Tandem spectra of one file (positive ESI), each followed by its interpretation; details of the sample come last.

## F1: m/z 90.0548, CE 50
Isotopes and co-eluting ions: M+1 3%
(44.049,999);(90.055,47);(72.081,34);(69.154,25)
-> Tentatively Alanine, CC(N)C(=O)O (C3H7NO2, [M+H]+). Class: Carboxylic acids and derivatives. RT 84 s.
Ranked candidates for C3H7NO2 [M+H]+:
Alanine, CC(N)C(=O)O: 0.51
Sarcosine, CNCC(=O)O: 0.13
none of these: 0.36
Peak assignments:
44.049 C2H6N+ (loss of CH2O2)
90.055 C3H8NO2+ (precursor)

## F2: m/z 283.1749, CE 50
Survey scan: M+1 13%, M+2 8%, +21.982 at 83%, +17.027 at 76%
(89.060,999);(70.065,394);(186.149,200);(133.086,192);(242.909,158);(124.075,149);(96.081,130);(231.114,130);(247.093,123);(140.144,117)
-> By mass alone: 133.086 C6H13O3+, 124.075 C7H10NO+, 96.081 C6H10N+, 89.060 C4H9O2+, 70.065 C4H8N+. Possible markers: 133.086 (polyethylene glycol unit), 89.060 (polyethylene glycol unit), 70.065 (proline immonium). RT 92 s.

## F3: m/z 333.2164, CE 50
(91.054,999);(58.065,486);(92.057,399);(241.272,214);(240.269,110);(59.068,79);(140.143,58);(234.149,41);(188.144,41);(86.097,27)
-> Ion formula probably C19H29N2O3+. The spectrum may be mixed. RT 87 s.
Peak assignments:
58.065 C3H8N+
91.054 C7H7+
140.143 C9H18N+
188.144 C13H18N+
234.149 C14H20NO2+ (loss of C5H9NO)

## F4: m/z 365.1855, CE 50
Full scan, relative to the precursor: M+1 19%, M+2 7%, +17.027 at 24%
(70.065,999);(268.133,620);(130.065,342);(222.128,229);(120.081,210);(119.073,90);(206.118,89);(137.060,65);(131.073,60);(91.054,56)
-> Likely formula C22H24N2O3 ([M+H]+, ion C22H25N2O3+). Class: Carboxylic acids and derivatives. RT 91 s.
Peak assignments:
70.065 C4H8N+
91.054 C7H7+
120.081 C8H10N+
130.065 C9H8N+
137.060 C8H9O2+
206.118 C12H16NO2+
222.128 C16H16N+
268.133 C17H18NO2+ (loss of C5H7NO)

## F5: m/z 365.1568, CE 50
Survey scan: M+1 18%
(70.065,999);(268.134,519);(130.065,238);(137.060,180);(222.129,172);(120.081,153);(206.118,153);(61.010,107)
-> By mass alone: 137.060 C8H9O2+, 130.065 C9H8N+, 120.081 C8H10N+, 70.065 C4H8N+. Possible markers: 130.065 (indole methylene), 120.081 (phenylalanine immonium), 70.065 (proline immonium). RT 89 s.

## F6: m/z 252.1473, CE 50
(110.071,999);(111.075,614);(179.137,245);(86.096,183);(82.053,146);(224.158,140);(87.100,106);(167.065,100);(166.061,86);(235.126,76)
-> By mass alone: 110.071 C5H8N3+, 86.096 C5H12N+. Possible markers: 110.071 (histidine immonium), 86.096 (leucine or isoleucine immonium). The spectrum may be mixed. RT 89 s.

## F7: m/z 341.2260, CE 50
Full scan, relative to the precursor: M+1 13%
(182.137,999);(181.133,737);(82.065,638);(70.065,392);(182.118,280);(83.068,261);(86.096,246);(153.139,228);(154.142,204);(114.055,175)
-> Likely formula C17H29N3O4 ([M+H]+, ion C17H30N3O4+). The selected precursor is its M+1 isotope peak. RT 87 s.

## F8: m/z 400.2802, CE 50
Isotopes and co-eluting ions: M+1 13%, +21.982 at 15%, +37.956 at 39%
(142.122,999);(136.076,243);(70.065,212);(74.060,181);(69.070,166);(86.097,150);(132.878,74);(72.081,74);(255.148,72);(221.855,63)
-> Candidate ion formulas, none certain: C20H38N3O5+ (70% of fragment height). The first would be C20H37N3O5 as [M+H]+. If C20H38N3O5+: fragments: 142.122 C8H16NO+, 136.076 C8H10NO+, 86.097 C5H12N+, 74.060 C3H8NO+, 72.081 C4H10N+, 70.065 C4H8N+, 69.070 C5H9+. RT 90 s.

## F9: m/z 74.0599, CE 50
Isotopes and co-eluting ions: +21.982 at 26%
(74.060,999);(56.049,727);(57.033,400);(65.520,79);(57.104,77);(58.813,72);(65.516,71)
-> Likely formula C3H7NO ([M+H]+, ion C3H8NO+). RT 87 s.
Ranked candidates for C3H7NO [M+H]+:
Aminoacetone, CC(=O)CN: 0.39
Propanamide, CCC(N)=O: 0.09
2-aminoprop-2-en-1-ol, C=C(N)CO: 0.03
none of these: 0.49
Peak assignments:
56.049 C3H6N+ (loss of H2O)
57.033 C3H5O+ (loss of NH3)
74.060 C3H8NO+ (precursor)

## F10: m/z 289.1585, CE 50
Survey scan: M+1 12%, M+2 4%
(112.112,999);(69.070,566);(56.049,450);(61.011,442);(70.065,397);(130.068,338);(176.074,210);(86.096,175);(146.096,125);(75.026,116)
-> Likely formula C13H24N2O3S ([M+H]+, ion C13H25N2O3S+). Class: Carboxylic acids and derivatives. RT 93 s.
Peak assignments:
56.049 C3H6N+
61.011 C2H5S+
69.070 C5H9+
70.065 C4H8N+
75.026 C3H7S+
86.096 C5H12N+
112.112 C7H14N+
130.068 C6H12NS+
146.096 C10H12N+
176.074 C7H14NO2S+

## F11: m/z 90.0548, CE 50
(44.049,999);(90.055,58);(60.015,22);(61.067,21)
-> Likely formula C3H7NO2 ([M+H]+, ion C3H8NO2+). RT 88 s.
Ranked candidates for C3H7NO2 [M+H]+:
Alanine, CC(N)C(=O)O: 0.34
none of these: 0.66
Peak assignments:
44.049 C2H6N+ (loss of CH2O2)
90.055 C3H8NO2+ (precursor)

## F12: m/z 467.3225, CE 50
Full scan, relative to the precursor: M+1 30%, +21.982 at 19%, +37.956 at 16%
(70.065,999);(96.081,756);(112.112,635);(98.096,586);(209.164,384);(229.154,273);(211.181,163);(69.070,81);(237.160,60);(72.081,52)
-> Candidate ion formulas, none certain: C24H43N4O5+ (88% of fragment height). The first would be C24H42N4O5 as [M+H]+. If C24H43N4O5+: peaks explained: 237.160 C13H21N2O2+, 229.154 C11H21N2O3+, 211.181 C12H23N2O+, 209.164 C12H21N2O+, 112.112 C7H14N+, 98.096 C6H12N+, 96.081 C6H10N+, 72.081 C4H10N+, 70.065 C4H8N+, 69.070 C5H9+. RT 91 s.

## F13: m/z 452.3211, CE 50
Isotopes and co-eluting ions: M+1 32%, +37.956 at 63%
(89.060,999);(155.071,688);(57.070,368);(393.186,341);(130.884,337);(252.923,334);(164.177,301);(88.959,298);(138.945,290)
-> Tentatively Bis[2-(2-butoxyethoxy)ethyl] hexandioate, CCCCOCCOCCOC(=O)CCCCC(=O)OCCOCCOCCCC or a related isomer (C22H42O8, [M+NH4]+). RT 83 s.
Ranked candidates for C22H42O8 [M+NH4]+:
Bis[2-(2-butoxyethoxy)ethyl] hexandioate, CCCCOCCOCCOC(=O)CCCCC(=O)OCCOCCOCCCC: 0.29
CCCCCCCCCCCC(=O)OCC(O)C1OCC(OCCO)C1OCCO: 0.03
none of these: 0.68
Peak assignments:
57.070 C4H9+
89.060 C4H9O2+
155.071 C8H11O3+

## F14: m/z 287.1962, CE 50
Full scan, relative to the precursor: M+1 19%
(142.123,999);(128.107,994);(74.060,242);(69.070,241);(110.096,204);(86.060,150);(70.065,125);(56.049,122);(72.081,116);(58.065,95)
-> Likely formula C14H26N2O4 ([M+H]+, ion C14H27N2O4+). Class: Carboxylic acids and derivatives. RT 92 s.
Peak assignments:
56.049 C3H6N+
58.065 C3H8N+
69.070 C5H9+
70.065 C4H8N+
72.081 C4H10N+
74.060 C3H8NO+
86.060 C4H8NO+
110.096 C7H12N+
128.107 C7H14NO+
142.123 C8H16NO+

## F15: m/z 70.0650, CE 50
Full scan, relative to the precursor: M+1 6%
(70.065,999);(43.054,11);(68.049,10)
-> Composition C4H8N+; not identified further. Possibly formed in the source. RT 83 s.
Peak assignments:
43.054 C3H7+ (loss of HCN)
70.065 C4H8N+ (precursor)

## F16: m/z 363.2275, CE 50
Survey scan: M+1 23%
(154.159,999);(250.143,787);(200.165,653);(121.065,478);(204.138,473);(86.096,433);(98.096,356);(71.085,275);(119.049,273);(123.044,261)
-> Likely formula C20H30N2O4 ([M+H]+, ion C20H31N2O4+). Class: Carboxylic acids and derivatives. RT 93 s.
Ranked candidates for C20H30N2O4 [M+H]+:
CC(C)CC1NC(CC(C)C)N(C(Cc2ccc(O)cc2)C(=O)O)C1=O (in silico): 0.09
CCC(C)C1NC(CC(C)C)N(C(Cc2ccc(O)cc2)C(=O)O)C1=O (in silico): 0.03
none of these: 0.88
Peak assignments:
71.085 C5H11+
86.096 C5H12N+
98.096 C6H12N+
119.049 C8H7O+
121.065 C8H9O+
123.044 C7H7O2+
154.159 C10H20N+
200.165 C11H22NO2+
204.138 C13H18NO+
250.143 C14H20NO3+

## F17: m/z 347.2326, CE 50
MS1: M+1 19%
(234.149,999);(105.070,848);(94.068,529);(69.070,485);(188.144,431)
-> Ion formula probably C20H31N2O3+. RT 86 s.
Ranked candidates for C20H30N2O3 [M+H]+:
CN(CCc1ccccc1)CC1OCC(NC(=O)C2CCCC2)C1O: 0.16
none of these: 0.84
Peak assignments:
69.070 C5H9+
105.070 C8H9+
188.144 C13H18N+
234.149 C14H20NO2+

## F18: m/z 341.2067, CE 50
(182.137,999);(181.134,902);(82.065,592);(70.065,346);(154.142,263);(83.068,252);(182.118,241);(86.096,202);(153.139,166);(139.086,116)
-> Ion formula probably C17H29N2O5+. This ion alone may not settle the call. The spectrum may be mixed. RT 88 s.
Peak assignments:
70.065 C4H8N+
82.065 C5H8N+
86.096 C5H12N+
139.086 C7H11N2O+
153.139 C9H17N2+
181.134 C10H17N2O+
182.118 C10H16NO2+

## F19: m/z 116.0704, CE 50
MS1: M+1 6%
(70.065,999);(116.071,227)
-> C5H9NO2, seen as [M+H]+; assigned to Proline, O=C(O)C1CCCN1. Class: Carboxylic acids and derivatives. This scan alone may not settle the call. RT 90 s.
Ranked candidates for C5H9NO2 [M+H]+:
Proline, O=C(O)C1CCCN1: 0.90
none of these: 0.10
Peak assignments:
70.065 C4H8N+ pyrrolinium (proline/pyrrolidine immonium)
116.071 C5H10NO2+ (precursor)

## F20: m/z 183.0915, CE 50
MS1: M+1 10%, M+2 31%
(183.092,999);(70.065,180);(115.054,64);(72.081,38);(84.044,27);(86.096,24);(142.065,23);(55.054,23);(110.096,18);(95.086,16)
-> Composition C12H11N2+; not identified further. RT 85 s.

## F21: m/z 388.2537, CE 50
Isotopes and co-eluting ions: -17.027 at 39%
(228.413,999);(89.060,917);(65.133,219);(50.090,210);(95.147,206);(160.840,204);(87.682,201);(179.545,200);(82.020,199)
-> Ion formula probably C16H38NO9+. Some main peaks are unassigned, so the spectrum may be mixed. RT 88 s.

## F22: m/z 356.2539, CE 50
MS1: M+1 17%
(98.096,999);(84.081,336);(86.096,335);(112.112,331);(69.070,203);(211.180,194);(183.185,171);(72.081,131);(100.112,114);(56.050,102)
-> Likely formula C18H33N3O4 ([M+H]+, ion C18H34N3O4+). Class: Carboxylic acids and derivatives. RT 90 s.
Peak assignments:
56.050 C3H6N+
69.070 C5H9+
72.081 C4H10N+
84.081 C5H10N+
86.096 C5H12N+
98.096 C6H12N+
100.112 C6H14N+
112.112 C7H14N+
183.185 C11H23N2+
211.180 C12H23N2O+

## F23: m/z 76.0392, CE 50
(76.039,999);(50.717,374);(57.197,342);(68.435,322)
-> Ion formula probably C2H6NO2+. This scan alone may not settle the call. Some main peaks are unassigned, so the spectrum may be mixed. RT 86 s.

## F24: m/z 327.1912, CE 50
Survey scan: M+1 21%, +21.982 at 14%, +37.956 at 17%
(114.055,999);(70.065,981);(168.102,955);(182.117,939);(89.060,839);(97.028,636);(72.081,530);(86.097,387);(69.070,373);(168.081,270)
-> Ion formula probably C16H27N2O5+. RT 88 s.
Peak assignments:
69.070 C5H9+
70.065 C4H8N+
72.081 C4H10N+
86.097 C5H12N+
89.060 C4H9O2+
97.028 C5H5O2+
114.055 C5H8NO2+
168.081 C12H10N+
168.102 C9H14NO2+
182.117 C10H16NO2+

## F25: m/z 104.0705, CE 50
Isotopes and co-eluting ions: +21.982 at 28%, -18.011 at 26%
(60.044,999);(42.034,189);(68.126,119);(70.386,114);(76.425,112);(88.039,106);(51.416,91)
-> Composition C4H10NO2+; not identified further. RT 88 s.
Peak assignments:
42.034 C2H4N+ (loss of C2H6O2)
60.044 C2H6NO+ (loss of C2H4O)
88.039 C3H6NO2+ (loss of CH4)

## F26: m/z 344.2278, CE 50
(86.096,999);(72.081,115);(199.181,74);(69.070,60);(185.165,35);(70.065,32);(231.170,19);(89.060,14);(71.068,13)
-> By mass alone: 86.096 C5H12N+, 72.081 C4H10N+, 69.070 C5H9+. Possible markers: 86.096 (leucine or isoleucine immonium). The spectrum may be mixed. RT 87 s.

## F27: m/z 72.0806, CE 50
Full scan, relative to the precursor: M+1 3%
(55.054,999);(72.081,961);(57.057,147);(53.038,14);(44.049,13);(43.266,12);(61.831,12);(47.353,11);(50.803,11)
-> Composition C4H10N+; not identified further. Possibly formed in the source. RT 93 s.
Peak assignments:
55.054 C4H7+ (loss of NH3)
72.081 C4H10N+ (precursor)

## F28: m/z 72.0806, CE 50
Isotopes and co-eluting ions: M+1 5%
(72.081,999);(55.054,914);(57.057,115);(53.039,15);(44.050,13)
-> Composition C4H10N+; not identified further. RT 83 s.
Peak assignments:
55.054 C4H7+ (loss of NH3)
72.081 C4H10N+ (precursor)

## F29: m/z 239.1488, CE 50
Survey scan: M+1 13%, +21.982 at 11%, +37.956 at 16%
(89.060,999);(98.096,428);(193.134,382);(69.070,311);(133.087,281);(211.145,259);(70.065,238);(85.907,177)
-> By mass alone: 98.096 C6H12N+, 89.060 C4H9O2+, 70.065 C4H8N+. Possible markers: 89.060 (polyethylene glycol unit), 70.065 (proline immonium). RT 90 s.

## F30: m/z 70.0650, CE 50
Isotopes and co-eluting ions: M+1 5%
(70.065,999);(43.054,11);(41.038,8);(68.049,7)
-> Composition C4H8N+; not identified further. Possibly formed in the source. RT 93 s.
Peak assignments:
41.038 C3H5+ (loss of CH3N)
43.054 C3H7+ (loss of HCN)
70.065 C4H8N+ (precursor)

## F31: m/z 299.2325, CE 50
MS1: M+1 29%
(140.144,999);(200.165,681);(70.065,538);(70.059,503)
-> Ion formula probably C16H31N2O3+. RT 85 s.
Peak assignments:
70.065 C4H8N+
140.144 C9H18N+
200.165 C11H22NO2+ (loss of C5H9NO)

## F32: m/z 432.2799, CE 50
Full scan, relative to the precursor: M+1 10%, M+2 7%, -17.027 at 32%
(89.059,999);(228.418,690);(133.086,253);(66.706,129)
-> [M+NH4]+ of C18H38O10, probably Nonaethylene glycol, OCCOCCOCCOCCOCCOCCOCCOCCOCCO. Class: Organooxygen compounds. RT 89 s.
Ranked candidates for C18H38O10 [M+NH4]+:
Nonaethylene glycol, OCCOCCOCCOCCOCCOCCOCCOCCOCCO: 0.77
none of these: 0.23
Peak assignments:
89.059 C4H9O2+
133.086 C6H13O3+

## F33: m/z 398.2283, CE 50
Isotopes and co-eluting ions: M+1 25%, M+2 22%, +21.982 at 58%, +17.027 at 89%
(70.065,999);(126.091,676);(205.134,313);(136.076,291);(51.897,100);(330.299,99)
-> Ion formula probably C19H32N3O6+. RT 91 s.
Ranked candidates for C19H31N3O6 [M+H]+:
CCCNC(=O)C1OC1C(=O)NC(C(=O)N1CCCC1C(=O)OC)C(C)CC: 0.10
none of these: 0.90
Peak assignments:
70.065 C4H8N+
126.091 C7H12NO+
136.076 C8H10NO+

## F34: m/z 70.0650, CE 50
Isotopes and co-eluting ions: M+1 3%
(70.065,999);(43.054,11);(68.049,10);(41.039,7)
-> Composition C4H8N+; not identified further. RT 88 s.
Peak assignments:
41.039 C3H5+ (loss of CH3N)
43.054 C3H7+ (loss of HCN)
70.065 C4H8N+ (precursor)

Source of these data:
Sample origin: Escherichia coli
Acquired on: Thermo Orbitrap Exploris 240
Sample metadata: time: 2 h; material: culture supernatant; dose: 4x MIC; strain: clinical isolate
Data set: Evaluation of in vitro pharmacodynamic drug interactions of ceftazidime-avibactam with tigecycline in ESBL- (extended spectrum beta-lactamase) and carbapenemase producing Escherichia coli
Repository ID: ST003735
